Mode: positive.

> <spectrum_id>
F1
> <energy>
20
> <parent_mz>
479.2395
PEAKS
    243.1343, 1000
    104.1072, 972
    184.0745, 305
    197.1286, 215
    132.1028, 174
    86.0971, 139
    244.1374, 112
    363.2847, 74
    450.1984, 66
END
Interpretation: Small ions: 104.1072 C5H14NO+, 86.0971 C5H12N+. RT 5.4 min.

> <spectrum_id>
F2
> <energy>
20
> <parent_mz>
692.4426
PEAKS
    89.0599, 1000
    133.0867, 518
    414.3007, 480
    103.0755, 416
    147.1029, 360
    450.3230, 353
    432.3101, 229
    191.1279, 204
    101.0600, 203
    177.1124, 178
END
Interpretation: Small ions: 89.0599 C4H9O2+. The spectrum may be mixed. RT 5.4 min.

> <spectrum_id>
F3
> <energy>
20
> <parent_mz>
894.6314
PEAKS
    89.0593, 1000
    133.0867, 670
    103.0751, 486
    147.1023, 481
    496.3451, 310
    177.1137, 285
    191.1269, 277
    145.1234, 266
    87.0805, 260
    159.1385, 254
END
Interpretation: Ion formula probably C43H92NO17+. Estimated probability 0.57. The spectrum may be mixed. RT 5.5 min.
Peaks: 191.1269 C9H19O4+ | 177.1137 C8H17O4+ | 159.1385 C9H19O2+ | 147.1023 C7H15O3+ | 145.1234 C8H17O2+ | 133.0867 C6H13O3+ | 103.0751 C5H11O2+ | 89.0593 C4H9O2+ | 87.0805 C5H11O+

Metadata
Species: Homo sapiens
Instrument: Bruker Impact II QqTOF
Preparation in this study: Serum extracted with methanol and methyl tert-butyl ether, polar phase reconstituted in acetonitrile/water; HILIC (SeQuant ZIC-pHILIC) LC-MS/MS on Bruker Impact II QqTOF, data-dependent acquisition, positive mode.
Sample metadata: clinical group: compensated NAFLD-related cirrhosis; method: HILIC; SeQuant ZIC-pHILIC Column; Bruker Impact II QqTOF; material: serum; chromatography: HILIC; SeQuant ZIC-pHILIC Column
Title: Cirrhosis-related metabolomics study
